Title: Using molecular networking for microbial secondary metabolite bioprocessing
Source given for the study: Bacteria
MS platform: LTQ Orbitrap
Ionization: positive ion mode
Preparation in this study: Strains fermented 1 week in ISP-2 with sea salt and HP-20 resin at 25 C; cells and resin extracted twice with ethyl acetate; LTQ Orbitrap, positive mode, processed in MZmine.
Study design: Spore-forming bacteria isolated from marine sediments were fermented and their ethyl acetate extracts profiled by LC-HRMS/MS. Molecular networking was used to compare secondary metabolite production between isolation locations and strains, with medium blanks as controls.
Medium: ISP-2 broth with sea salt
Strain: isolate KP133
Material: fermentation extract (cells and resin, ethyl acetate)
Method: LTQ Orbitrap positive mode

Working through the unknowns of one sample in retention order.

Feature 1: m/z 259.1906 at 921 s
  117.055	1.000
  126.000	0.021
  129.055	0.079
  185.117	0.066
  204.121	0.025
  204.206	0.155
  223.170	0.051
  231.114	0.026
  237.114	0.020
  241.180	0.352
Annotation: Low-mass fragments fit 129.055 C6H9O3+, 117.055 C5H9O3+.

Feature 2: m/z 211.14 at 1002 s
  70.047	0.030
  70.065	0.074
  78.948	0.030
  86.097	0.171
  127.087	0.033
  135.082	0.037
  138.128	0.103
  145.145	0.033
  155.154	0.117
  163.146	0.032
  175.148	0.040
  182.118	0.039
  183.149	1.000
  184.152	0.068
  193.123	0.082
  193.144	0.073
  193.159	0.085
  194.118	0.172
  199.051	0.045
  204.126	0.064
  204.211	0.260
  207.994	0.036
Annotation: Low-mass fragments fit 155.154 C9H19N2+, 138.128 C9H16N+, 86.097 C5H12N+, 70.065 C4H8N+.

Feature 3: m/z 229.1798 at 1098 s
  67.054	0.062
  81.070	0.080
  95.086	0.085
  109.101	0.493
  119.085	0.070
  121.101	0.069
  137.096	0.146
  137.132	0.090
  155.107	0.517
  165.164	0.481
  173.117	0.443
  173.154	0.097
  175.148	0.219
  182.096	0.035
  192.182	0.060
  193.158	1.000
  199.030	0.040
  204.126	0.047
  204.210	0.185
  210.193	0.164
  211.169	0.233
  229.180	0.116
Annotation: Low-mass fragments fit 173.154 C10H21O2+, 173.117 C9H17O3+, 165.164 C12H21+, 155.107 C9H15O2+, 137.132 C10H17+, 109.101 C8H13+, 95.086 C7H11+, 81.070 C6H9+, 67.054 C5H7+.

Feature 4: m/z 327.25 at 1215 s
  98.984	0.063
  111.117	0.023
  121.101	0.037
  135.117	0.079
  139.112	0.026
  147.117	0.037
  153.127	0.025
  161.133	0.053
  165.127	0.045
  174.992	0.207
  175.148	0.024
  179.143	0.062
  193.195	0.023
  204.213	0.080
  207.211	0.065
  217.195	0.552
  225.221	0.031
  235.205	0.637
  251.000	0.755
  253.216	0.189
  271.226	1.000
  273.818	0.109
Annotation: Unknown.

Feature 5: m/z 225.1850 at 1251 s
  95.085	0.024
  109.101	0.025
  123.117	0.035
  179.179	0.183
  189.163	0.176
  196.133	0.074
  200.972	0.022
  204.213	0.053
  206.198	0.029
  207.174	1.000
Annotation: Unassigned.

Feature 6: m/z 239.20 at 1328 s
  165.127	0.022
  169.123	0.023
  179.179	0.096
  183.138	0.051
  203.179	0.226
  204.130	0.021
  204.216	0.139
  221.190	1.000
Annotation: No confident match or formula.

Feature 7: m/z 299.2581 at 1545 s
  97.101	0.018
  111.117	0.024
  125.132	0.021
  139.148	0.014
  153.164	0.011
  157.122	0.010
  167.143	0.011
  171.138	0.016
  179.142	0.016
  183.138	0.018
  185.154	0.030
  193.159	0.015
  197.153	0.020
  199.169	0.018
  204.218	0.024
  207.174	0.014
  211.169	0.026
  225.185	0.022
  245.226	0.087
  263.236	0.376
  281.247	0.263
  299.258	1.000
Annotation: Low-mass fragments fit 125.132 C9H17+, 111.117 C8H15+.

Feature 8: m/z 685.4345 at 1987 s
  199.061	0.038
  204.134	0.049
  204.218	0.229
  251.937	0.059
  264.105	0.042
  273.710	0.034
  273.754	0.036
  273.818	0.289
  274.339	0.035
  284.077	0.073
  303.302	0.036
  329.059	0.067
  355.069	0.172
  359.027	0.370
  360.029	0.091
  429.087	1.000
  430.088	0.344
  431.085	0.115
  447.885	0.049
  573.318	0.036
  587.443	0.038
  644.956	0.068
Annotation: Reads as siloxane background ion. A better scan would help confirm this. Estimated probability 0.93.
